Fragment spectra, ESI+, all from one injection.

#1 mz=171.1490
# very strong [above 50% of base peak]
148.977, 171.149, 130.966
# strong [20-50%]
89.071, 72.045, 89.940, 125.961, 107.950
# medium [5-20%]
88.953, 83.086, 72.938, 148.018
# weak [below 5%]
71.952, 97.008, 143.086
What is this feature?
Tentative composition C9H19N2O+. Much of the strong signal is not assigned to this ion. It comes off at 201 s.

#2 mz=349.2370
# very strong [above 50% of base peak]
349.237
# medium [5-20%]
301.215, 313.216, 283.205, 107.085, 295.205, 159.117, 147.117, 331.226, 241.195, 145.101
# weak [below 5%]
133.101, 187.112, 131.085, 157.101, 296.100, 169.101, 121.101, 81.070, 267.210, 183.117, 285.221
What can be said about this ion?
Tentatively Alfadolone, CC12CC(=O)C3C(CCC4CC(O)CCC43C)C1CCC2C(=O)CO (C21H32O4, [M+H]+). Class: Steroids and steroid derivatives. Estimated probability 0.61. It comes off at 204 s.
Ranked candidates for C21H32O4 [M+H]+: Alfadolone, CC12CC(=O)C3C(CCC4CC(O)CCC43C)C1CCC2C(=O)CO, p=0.61 | CC(=O)C1(O)CCC2C3CCC4CC(O)CCC4(C)C3C(=O)CC21C, p=0.07 | CC12CCCCC1CCC1C2C2CC3(C(O)O2)C(C(=O)CO)CCC13, p=0.05 | CC12CCC(O)CC1CCC1C2C(=O)CC2(C)C1CCC(=O)C2(C)O, p=0.04 | something else, p=0.23
Fragment ions: 81.070: C6H9+ | 107.085: C8H11+ | 121.101: C9H13+ | 131.085: C10H11+ | 133.101: C10H13+ | 145.101: C11H13+ | 147.117: C11H15+ | 157.101: C12H13+ (loss of C9H20O4) | 159.117: C12H15+ (loss of C9H18O4) | 169.101: C13H13+ (loss of C8H20O4) | 183.117: C14H15+ (loss of C7H18O4) | 187.112: C13H15O+ (loss of C8H18O3) | 241.195: C18H25+ (loss of C3H8O4) | 267.210: C20H27+ (loss of CH6O4) | 283.205: C20H27O+ (loss of CH6O3) | 285.221: C20H29O+ (loss of CH2O2 + H2O) | 295.205: C21H27O+ (loss of 3 H2O) | 301.215: C20H29O2+ (loss of CH4O2) | 313.216: C21H29O2+ (loss of 2 H2O) | 331.226: C21H31O3+ (loss of H2O) | 349.237: C21H33O4+ precursor

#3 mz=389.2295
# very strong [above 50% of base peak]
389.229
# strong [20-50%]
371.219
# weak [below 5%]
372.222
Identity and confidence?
Tentatively Arbaprostil, CCCCCC(C)(O)C=CC1C(O)CC(=O)C1CC=CCCCC(=O)O (C21H34O5, [M+Na]+). Estimated probability 0.65. It comes off at 205 s.
Ranked candidates for C21H34O5 [M+Na]+: Arbaprostil, CCCCCC(C)(O)C=CC1C(O)CC(=O)C1CC=CCCCC(=O)O, p=0.65 | Prostaglandin E2 methyl ester, CCCCCC(O)C=CC1C(O)CC(=O)C1CC=CCCCC(=O)OC, p=0.04 | CCCCCC(O)C=CC1C(CCCCCCC(=O)O)=C(C=O)CC1O, p=0.03 | something else, p=0.28
Fragment ions: 371.219: C21H32NaO4+ (loss of H2O) | 389.229: C21H34NaO5+ precursor

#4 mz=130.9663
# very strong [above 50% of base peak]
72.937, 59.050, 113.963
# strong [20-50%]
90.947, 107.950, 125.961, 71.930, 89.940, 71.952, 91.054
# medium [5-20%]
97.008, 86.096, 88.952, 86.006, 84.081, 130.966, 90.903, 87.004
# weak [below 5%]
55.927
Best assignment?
Likely inorganic or metal-containing ion. Estimated probability 0.80. It comes off at 210 s.

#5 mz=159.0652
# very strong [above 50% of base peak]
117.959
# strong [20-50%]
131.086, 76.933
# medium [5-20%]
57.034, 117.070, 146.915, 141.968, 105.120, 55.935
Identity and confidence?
Tentative composition C7H11O4+. A better scan would help confirm this. It comes off at 214 s.

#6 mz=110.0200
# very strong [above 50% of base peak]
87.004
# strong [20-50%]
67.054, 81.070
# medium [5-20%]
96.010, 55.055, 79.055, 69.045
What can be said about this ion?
Likely magnesium adduct ion: MgC2H4N3O+. A better scan would help confirm this. Estimated probability 0.90. It comes off at 214 s.

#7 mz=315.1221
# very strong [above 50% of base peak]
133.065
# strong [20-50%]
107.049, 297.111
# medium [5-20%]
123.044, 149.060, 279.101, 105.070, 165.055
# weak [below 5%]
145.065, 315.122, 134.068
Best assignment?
Tentatively 6-Hydroxyenterolactone, O=C1OCC(Cc2cccc(O)c2)C1Cc1cc(O)ccc1O or a related isomer (C18H18O5, [M+H]+). Class: Furanoid lignans. Estimated probability 0.52. It comes off at 215 s.
Ranked candidates for C18H18O5 [M+H]+: 5-Hydroxyenterolactone, O=C1OCC(Cc2cccc(O)c2)C1Cc1cc(O)cc(O)c1, p=0.26 | 4'-Hydroxyenterolactone, O=C1OCC(Cc2ccc(O)c(O)c2)C1Cc1cccc(O)c1, p=0.10 | 4-Hydroxyenterolactone, O=C1OCC(Cc2cccc(O)c2)C1Cc1ccc(O)c(O)c1, p=0.08 | 6'-Hydroxyenterolactone, O=C1OCC(Cc2cc(O)ccc2O)C1Cc1cccc(O)c1, p=0.04 | 6-Hydroxyenterolactone, O=C1OCC(Cc2cccc(O)c2)C1Cc1cc(O)ccc1O, p=0.04 | something else, p=0.48
Fragment ions: 105.070: C8H9+ | 107.049: C7H7O+ | 123.044: C7H7O2+ (loss of C11H12O3) | 133.065: C9H9O+ (loss of C9H10O4) | 145.065: C10H9O+ (loss of C8H10O4) | 149.060: C9H9O2+ (loss of C9H10O3) | 165.055: C9H9O3+ (loss of C9H10O2) | 279.101: C18H15O3+ (loss of 2 H2O) | 315.122: C18H19O5+ precursor

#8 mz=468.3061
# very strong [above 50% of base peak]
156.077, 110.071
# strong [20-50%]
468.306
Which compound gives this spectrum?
C24H42N3O6+; most likely C24H41N3O6 as [M+H]+. No structure assigned. Estimated probability 0.88. It comes off at 217 s.
Fragment ions: 110.071: C5H8N3+ | 156.077: C6H10N3O2+ | 468.306: C24H42N3O6+ precursor

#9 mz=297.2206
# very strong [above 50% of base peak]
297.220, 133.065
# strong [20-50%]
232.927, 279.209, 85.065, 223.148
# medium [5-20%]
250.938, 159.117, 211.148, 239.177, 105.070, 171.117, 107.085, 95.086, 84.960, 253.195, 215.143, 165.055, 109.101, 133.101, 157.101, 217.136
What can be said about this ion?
The ion is C21H29O+. A better scan would help confirm this. Estimated probability 0.94. It comes off at 218 s.
Fragment ions: 85.065: C5H9O+ | 95.086: C7H11+ | 105.070: C8H9+ (loss of C13H20O) | 107.085: C8H11+ (loss of C13H18O) | 109.101: C8H13+ (loss of C13H16O) | 133.065: C9H9O+ (loss of C12H20) | 133.101: C10H13+ (loss of C11H16O) | 157.101: C12H13+ (loss of C9H16O) | 159.117: C12H15+ (loss of C9H14O) | 171.117: C13H15+ (loss of C8H14O) | 211.148: C16H19+ (loss of C5H10O) | 215.143: C15H19O+ (loss of C6H10) | 223.148: C17H19+ (loss of C4H10O) | 253.195: C19H25+ (loss of C2H4O) | 297.220: C21H29O+ precursor

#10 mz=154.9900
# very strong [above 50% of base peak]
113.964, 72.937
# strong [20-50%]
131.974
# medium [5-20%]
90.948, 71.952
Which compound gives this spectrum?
Likely inorganic or metal-containing ion. Estimated probability 0.80. It comes off at 221 s.

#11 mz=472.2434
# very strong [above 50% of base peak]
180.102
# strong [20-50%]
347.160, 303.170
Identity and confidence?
Formula candidates: C25H34N3O6+ (77% of fragment height). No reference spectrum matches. It comes off at 224 s.

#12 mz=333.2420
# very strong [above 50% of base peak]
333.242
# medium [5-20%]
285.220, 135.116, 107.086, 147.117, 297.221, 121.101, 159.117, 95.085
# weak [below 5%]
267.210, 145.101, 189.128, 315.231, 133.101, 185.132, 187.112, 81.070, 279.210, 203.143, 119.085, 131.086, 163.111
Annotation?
Tentatively Alfaxalone, CC(=O)C1CCC2C3CCC4CC(O)CCC4(C)C3C(=O)CC12C or a related isomer (C21H32O3, [M+H]+). Class: Steroids and steroid derivatives. Estimated probability 0.63. It comes off at 229 s.
Ranked candidates for C21H32O3 [M+H]+: Alfaxalone, CC(=O)C1CCC2C3CCC4CC(O)CCC4(C)C3C(=O)CC12C, p=0.47 | CC(=O)C1CCC2C3CCC4CC(O)CCC4(C)C3C3OC3C12C, p=0.06 | something else, p=0.47
Fragment ions: 81.070: C6H9+ | 95.085: C7H11+ | 107.086: C8H11+ | 119.085: C9H11+ | 121.101: C9H13+ | 131.086: C10H11+ | 133.101: C10H13+ | 135.116: C10H15+ (loss of C11H18O3) | 145.101: C11H13+ (loss of C10H20O3) | 147.117: C11H15+ (loss of C10H18O3) | 159.117: C12H15+ (loss of C9H18O3) | 163.111: C11H15O+ (loss of C10H18O2) | 185.132: C14H17+ (loss of C7H16O3) | 187.112: C13H15O+ (loss of C8H18O2) | 189.128: C13H17O+ (loss of C8H16O2) | 203.143: C14H19O+ (loss of C7H14O2) | 267.210: C20H27+ (loss of CH6O3) | 279.210: C21H27+ (loss of 3 H2O) | 285.220: C20H29O+ (loss of CH4O2) | 297.221: C21H29O+ (loss of 2 H2O) | 315.231: C21H31O2+ (loss of H2O) | 333.242: C21H33O3+ precursor

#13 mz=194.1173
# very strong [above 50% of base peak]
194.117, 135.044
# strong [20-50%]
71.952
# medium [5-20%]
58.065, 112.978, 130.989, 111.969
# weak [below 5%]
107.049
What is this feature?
C11H16NO2+; most likely C11H16NO2 as [M]+. No structure assigned. Estimated probability 0.81. It comes off at 232 s.
Ranked candidates for C11H16NO2 [M]+: (4-carboxyphenyl)methyl-trimethylazanium, C[N+](C)(C)Cc1ccc(C(=O)O)cc1, p=0.48 | (3-carboxyphenyl)methyl-trimethylazanium, C[N+](C)(C)Cc1cccc(C(=O)O)c1, p=0.03 | something else, p=0.49
Fragment ions: 58.065: C3H8N+ (loss of C8H8O2) | 107.049: C7H7O+ (loss of C4H9NO) | 135.044: C8H7O2+ (loss of C3H9N) | 194.117: C11H16NO2+ precursor

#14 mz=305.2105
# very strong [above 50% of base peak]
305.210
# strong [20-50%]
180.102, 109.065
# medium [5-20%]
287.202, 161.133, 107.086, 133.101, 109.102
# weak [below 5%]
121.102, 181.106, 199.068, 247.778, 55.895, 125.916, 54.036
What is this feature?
The ion is C19H29O3+. A better scan would help confirm this. It comes off at 234 s.

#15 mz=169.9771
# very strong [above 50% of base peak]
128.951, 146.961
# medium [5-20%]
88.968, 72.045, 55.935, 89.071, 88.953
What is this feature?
Likely inorganic or metal-containing ion. Estimated probability 0.80. It comes off at 235 s.

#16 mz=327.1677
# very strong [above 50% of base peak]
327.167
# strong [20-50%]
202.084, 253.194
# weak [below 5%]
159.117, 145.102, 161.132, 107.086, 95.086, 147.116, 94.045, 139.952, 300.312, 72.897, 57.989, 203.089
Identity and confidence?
C17H24N2NaO3+; most likely C17H24N2O3 as [M+Na]+. No structure assigned. A better scan would help confirm this. Estimated probability 0.74. It comes off at 235 s.
Fragment ions: 95.086: C7H11+ | 107.086: C8H11+ | 145.102: C11H13+ (loss of C6H11N2NaO3) | 147.116: C11H15+ (loss of C6H9N2NaO3) | 159.117: C12H15+ (loss of C5H9N2NaO3) | 161.132: C12H17+ (loss of C5H7N2NaO3) | 202.084: C10H13NNaO2+ (loss of C7H11NO) | 327.167: C17H24N2NaO3+ precursor

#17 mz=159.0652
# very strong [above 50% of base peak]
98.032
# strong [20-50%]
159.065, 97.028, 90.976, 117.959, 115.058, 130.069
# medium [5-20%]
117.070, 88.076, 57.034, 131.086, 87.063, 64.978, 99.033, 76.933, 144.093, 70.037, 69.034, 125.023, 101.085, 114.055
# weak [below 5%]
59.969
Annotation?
Tentative composition C7H11O4+. A better scan would help confirm this. It comes off at 236 s.

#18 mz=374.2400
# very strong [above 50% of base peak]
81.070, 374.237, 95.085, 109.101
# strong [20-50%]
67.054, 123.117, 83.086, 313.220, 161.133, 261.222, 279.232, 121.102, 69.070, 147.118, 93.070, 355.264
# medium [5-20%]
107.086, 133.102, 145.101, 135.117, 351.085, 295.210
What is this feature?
Fragments with one fitting formula: 145.101 C11H13+, 135.117 C10H15+, 123.117 C9H15+, 109.101 C8H13+, 107.086 C8H11+, 95.085 C7H11+, 93.070 C7H9+, 83.086 C6H11+, 81.070 C6H9+, 69.070 C5H9+, 67.054 C5H7+. Formula: undetermined. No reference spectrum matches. It comes off at 237 s.

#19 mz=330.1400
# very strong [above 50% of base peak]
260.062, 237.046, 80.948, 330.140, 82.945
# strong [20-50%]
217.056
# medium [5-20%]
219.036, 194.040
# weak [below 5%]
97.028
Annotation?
The ion is C12H20N5O6+. Another ion of the same compound would help confirm this. It comes off at 237 s.

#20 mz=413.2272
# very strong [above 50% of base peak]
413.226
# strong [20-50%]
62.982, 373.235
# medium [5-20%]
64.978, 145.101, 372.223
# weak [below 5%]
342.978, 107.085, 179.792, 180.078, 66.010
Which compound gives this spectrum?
Fragments with one fitting formula: 145.101 C11H13+, 107.085 C8H11+. Formula: undetermined. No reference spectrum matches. It comes off at 237 s.

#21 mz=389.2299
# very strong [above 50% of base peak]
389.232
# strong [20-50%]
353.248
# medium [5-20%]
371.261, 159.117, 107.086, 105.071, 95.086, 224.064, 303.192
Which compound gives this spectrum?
Fragments with one fitting formula: 159.117 C12H15+, 107.086 C8H11+, 95.086 C7H11+. Formula: undetermined. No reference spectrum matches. It comes off at 241 s.

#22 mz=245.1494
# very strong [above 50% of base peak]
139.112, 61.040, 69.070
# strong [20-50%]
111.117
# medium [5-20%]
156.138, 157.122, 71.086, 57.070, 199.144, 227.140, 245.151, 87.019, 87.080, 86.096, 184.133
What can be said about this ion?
Tentatively 2-(carbamoylcarbamoyl)-2-ethyl-3-methylhexanoic acid, CCCC(C)C(CC)(C(=O)O)C(=O)NC(N)=O (C11H20N2O4, [M+H]+). Class: Carboxylic acids and derivatives. Estimated probability 0.67. It comes off at 250 s.
Ranked candidates for C11H20N2O4 [M+H]+: 2-(carbamoylcarbamoyl)-2-ethyl-3-methylhexanoic acid, CCCC(C)C(CC)(C(=O)O)C(=O)NC(N)=O, p=0.67 | something else, p=0.33
Fragment ions: 57.070: C4H9+ (loss of C7H12N2O4) | 69.070: C5H9+ (loss of C6H12N2O4) | 71.086: C5H11+ (loss of C6H10N2O4) | 86.096: C5H12N+ (loss of C6H9NO4) | 87.019: C2H3N2O2+ (loss of C9H18O2) | 87.080: C5H11O+ (loss of C6H10N2O3) | 111.117: C8H15+ (loss of C3H6N2O4) | 139.112: C9H15O+ (loss of C2H6N2O3) | 156.138: C9H18NO+ (loss of C2H3NO3) | 157.122: C9H17O2+ (loss of C2H4N2O2) | 184.133: C10H18NO2+ (loss of CH3NO2) | 199.144: C10H19N2O2+ (loss of CH2O2) | 227.140: C11H19N2O3+ (loss of H2O) | 245.151: C11H21N2O4+ precursor

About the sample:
Species: Rattus norvegicus
Instrument: Q Exactive
Extract: 50% MeOH
Method: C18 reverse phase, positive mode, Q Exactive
Setting: site NY
Material: cecum
Title: CMI - SEED - Cecum Metabolomics
